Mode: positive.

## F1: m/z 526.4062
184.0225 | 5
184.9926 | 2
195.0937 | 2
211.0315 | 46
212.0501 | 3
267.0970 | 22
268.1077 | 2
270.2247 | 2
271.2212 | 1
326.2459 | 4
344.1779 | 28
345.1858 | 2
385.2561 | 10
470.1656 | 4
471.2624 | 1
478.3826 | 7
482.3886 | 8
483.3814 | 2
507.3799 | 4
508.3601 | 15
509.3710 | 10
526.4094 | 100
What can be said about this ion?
Best ion formula, uncertain: C30H56NO6+. This scan alone may not settle the call. Much of the strong signal is not assigned to this ion. RT = 20.6 min

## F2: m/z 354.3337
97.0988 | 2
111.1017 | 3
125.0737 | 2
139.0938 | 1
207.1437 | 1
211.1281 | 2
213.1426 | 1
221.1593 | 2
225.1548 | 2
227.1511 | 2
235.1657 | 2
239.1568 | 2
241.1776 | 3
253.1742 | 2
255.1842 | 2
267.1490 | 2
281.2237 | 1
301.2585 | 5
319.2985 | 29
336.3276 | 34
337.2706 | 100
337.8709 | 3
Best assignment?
Best ion formula, uncertain: C22H44NO2+. Much of the strong signal is not assigned to this ion. RT = 21.1 min

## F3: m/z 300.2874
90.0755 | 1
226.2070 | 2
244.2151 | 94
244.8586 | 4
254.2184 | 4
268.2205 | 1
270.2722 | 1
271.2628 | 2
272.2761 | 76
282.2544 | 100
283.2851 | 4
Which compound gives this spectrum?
Best ion formula, uncertain: C18H38NO2+. RT = 21.1 min

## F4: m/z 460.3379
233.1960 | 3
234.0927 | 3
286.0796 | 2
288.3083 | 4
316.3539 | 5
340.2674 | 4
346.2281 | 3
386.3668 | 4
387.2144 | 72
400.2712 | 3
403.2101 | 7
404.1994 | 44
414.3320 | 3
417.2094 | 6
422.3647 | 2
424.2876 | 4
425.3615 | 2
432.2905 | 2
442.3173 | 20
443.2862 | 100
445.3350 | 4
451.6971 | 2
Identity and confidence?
Best ion formula, uncertain: C28H46NO4+. This scan alone may not settle the call. Much of the strong signal is not assigned to this ion. RT = 21.3 min

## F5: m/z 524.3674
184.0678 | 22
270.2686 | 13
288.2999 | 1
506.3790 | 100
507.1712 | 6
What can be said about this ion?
Best ion formula, uncertain: C26H55NO7P+. This scan alone may not settle the call. Much of the strong signal is not assigned to this ion. RT = 21.3 min

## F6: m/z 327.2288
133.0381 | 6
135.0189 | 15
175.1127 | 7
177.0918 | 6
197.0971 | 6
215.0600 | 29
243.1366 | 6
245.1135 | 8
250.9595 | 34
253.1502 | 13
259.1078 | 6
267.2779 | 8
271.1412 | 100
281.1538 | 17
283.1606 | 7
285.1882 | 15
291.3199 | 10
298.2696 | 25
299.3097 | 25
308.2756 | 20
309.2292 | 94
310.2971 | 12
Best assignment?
Composition C22H31O2+; not identified further. This scan alone may not settle the call. Much of the strong signal is not assigned to this ion. RT = 21.4 min

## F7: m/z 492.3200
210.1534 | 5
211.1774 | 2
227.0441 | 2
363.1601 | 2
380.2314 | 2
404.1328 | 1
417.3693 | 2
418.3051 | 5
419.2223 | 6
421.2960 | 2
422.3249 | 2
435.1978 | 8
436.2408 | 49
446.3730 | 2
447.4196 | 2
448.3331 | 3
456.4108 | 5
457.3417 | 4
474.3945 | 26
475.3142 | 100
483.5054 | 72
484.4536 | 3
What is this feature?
Best ion formula, uncertain: C28H47NO4P+. This ion alone may not settle the call. Much of the strong signal is not assigned to this ion. RT = 21.5 min

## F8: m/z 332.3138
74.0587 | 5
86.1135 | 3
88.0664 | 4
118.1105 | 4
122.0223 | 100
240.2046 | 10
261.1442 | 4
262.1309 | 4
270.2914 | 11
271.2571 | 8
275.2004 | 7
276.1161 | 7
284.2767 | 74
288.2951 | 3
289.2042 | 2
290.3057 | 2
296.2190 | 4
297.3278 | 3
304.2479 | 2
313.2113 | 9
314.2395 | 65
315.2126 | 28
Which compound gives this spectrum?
Composition C19H42NO3+; not identified further. This scan alone may not settle the call. RT = 21.5 min

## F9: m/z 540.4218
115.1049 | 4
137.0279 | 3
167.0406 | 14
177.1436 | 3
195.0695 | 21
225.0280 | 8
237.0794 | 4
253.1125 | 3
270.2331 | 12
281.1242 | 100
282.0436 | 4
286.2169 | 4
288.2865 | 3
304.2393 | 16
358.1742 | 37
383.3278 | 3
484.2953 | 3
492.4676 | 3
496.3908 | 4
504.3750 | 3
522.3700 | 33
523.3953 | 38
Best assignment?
Best ion formula, uncertain: C31H58NO6+. RT = 21.7 min

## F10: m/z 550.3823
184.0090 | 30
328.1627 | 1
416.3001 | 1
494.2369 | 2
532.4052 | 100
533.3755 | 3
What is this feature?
Best ion formula, uncertain: C28H57NO7P+. This scan alone may not settle the call. Much of the strong signal is not assigned to this ion. RT = 21.7 min

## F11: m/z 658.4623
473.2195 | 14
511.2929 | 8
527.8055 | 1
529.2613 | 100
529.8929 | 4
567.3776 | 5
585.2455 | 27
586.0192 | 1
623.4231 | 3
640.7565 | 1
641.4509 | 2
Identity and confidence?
Composition C39H64NO7+; not identified further. This scan alone may not settle the call. Much of the strong signal is not assigned to this ion. RT = 21.8 min

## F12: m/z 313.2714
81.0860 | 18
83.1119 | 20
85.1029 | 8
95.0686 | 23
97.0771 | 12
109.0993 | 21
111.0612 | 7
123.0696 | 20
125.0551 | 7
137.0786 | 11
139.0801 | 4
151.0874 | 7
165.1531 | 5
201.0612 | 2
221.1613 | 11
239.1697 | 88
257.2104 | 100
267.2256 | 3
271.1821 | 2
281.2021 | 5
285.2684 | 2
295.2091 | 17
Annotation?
Best ion formula, uncertain: C19H37O3+. Much of the strong signal is not assigned to this ion. RT = 21.8 min

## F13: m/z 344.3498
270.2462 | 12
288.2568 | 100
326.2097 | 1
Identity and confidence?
Best ion formula, uncertain: C21H46NO2+. Much of the strong signal is not assigned to this ion. RT = 21.9 min

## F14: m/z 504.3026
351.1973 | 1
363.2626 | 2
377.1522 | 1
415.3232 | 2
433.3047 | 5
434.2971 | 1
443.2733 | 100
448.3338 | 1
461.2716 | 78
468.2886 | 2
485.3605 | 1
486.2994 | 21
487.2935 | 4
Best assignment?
Composition C23H48NNaO7P+; not identified further. Class: Glycerophospholipids. This scan alone may not settle the call. Confidence 0.97. RT = 22.0 min.
Peaks:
- 433.3047: C23H46O5P+

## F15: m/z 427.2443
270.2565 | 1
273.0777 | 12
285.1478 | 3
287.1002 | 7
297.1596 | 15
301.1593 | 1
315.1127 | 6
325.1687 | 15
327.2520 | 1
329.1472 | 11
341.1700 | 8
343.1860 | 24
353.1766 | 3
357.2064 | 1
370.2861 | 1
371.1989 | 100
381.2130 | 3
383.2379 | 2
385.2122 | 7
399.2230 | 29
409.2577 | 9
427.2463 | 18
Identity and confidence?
Composition C26H35O5+; not identified further. This scan alone may not settle the call. RT = 22.1 min

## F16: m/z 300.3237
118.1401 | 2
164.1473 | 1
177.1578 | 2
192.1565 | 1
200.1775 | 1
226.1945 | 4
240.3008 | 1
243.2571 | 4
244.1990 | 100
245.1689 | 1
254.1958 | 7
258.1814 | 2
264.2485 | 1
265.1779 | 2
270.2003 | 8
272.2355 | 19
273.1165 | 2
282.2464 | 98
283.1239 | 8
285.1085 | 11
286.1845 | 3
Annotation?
Composition C19H42NO+; not identified further. This scan alone may not settle the call. RT = 22.2 min

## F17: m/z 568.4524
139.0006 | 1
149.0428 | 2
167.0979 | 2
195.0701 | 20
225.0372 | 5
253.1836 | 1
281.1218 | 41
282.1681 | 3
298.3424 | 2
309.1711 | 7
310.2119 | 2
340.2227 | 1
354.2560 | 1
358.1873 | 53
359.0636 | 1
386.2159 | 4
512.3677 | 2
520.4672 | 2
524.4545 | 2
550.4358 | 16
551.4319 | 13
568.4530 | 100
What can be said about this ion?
Best ion formula, uncertain: C33H62NO6+. This scan alone may not settle the call. RT = 22.2 min

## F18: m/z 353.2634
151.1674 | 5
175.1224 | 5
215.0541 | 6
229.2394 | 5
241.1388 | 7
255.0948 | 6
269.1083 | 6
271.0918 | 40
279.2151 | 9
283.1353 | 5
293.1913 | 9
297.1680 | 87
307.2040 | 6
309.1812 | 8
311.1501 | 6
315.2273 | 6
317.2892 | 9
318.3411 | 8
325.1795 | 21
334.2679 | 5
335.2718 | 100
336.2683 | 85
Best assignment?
Best ion formula, uncertain: C19H38NaO4+. This ion alone may not settle the call. Much of the strong signal is not assigned to this ion. RT = 22.3 min

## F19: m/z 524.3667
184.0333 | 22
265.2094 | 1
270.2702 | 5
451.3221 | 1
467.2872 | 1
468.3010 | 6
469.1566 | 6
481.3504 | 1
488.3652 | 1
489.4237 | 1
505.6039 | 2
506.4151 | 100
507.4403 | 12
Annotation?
Composition C26H55NO7P+; not identified further. This scan alone may not settle the call. Much of the strong signal is not assigned to this ion. RT = 22.4 min

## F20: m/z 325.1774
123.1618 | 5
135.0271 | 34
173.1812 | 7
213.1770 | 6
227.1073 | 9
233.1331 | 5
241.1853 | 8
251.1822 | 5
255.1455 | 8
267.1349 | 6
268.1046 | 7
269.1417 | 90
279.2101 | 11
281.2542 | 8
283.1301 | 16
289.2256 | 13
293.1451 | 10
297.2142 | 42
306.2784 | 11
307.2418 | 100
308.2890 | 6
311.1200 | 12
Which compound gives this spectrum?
Best ion formula, uncertain: C21H25O3+. This scan alone may not settle the call. Much of the strong signal is not assigned to this ion. RT = 22.5 min

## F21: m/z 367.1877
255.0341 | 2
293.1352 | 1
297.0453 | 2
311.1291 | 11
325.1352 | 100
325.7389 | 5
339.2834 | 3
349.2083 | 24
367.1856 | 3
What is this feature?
Best ion formula, uncertain: C23H27O4+. This scan alone may not settle the call. Much of the strong signal is not assigned to this ion. RT = 22.6 min

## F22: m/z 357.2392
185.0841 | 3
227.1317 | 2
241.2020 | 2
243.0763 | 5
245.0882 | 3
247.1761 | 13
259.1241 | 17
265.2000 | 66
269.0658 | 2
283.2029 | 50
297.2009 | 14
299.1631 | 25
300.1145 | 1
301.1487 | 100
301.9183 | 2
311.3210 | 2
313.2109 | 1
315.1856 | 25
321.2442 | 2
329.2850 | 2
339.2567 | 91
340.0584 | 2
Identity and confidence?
Composition C23H33O3+; not identified further. This scan alone may not settle the call. Much of the strong signal is not assigned to this ion. RT = 22.7 min

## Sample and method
Organism: Homo sapiens
Acquired on: LTQ Orbitrap Velos
Study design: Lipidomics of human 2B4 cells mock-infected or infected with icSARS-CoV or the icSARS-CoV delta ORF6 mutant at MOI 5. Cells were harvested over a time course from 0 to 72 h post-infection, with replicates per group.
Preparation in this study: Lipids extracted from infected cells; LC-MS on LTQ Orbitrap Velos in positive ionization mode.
Sample: treatment: icSARS-CoV delta ORF6 mutant infection; strain: 2B4; dose: MOI 5; time: 12 h post-infection; material: cells; method: lipidomics, positive ionization, LTQ Orbitrap Velos
Title: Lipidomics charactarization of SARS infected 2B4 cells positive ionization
Tags: proteomics
MassIVE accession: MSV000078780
